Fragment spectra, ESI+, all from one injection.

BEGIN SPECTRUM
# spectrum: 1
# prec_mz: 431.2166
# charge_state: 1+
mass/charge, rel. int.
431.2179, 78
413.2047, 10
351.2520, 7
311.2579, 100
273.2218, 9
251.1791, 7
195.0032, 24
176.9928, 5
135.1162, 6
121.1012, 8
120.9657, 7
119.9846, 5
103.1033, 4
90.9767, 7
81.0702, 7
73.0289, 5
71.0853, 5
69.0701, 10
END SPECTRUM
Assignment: The ion is C19H37NaO7P+. Possibly formed in the source. Eluted at 6.5 min.

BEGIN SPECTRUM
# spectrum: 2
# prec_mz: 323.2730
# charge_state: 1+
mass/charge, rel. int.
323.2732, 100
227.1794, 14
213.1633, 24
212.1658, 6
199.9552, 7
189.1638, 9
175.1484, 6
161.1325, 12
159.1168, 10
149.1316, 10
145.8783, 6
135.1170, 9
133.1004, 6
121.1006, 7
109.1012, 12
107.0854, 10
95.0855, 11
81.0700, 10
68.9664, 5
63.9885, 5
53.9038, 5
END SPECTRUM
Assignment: Tentative composition C24H35+. Estimated probability 0.81. Eluted at 6.7 min.
Fragment ions: 81.0700: C6H9+; 95.0855: C7H11+; 107.0854: C8H11+; 109.1012: C8H13+; 121.1006: C9H13+; 133.1004: C10H13+; 135.1170: C10H15+; 149.1316: C11H17+; 159.1168: C12H15+; 161.1325: C12H17+; 175.1484: C13H19+; 189.1638: C14H21+; 213.1633: C16H21+; 227.1794: C17H23+ (loss of C7H12); 323.2732: precursor

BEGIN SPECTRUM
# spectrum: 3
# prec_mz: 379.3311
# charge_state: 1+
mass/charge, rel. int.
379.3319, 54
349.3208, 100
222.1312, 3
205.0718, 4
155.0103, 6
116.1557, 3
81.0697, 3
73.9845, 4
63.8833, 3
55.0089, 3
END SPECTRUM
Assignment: Tentative composition C23H43N2O2+. Estimated probability 0.72. Eluted at 6.8 min.
Fragment ions: 349.3208: C22H41N2O+ (loss of CH2O); 379.3319: precursor
Ranked candidates for C23H42N2O2 [M+H]+: 0.11 C1CC2CNCCOCOCC3CCC(C4CCCNC4)CC3CC(C1)C2; 0.89 something else

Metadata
Source given for the study: environmental samples
Mass spectrometer: Q Exactive
Preparation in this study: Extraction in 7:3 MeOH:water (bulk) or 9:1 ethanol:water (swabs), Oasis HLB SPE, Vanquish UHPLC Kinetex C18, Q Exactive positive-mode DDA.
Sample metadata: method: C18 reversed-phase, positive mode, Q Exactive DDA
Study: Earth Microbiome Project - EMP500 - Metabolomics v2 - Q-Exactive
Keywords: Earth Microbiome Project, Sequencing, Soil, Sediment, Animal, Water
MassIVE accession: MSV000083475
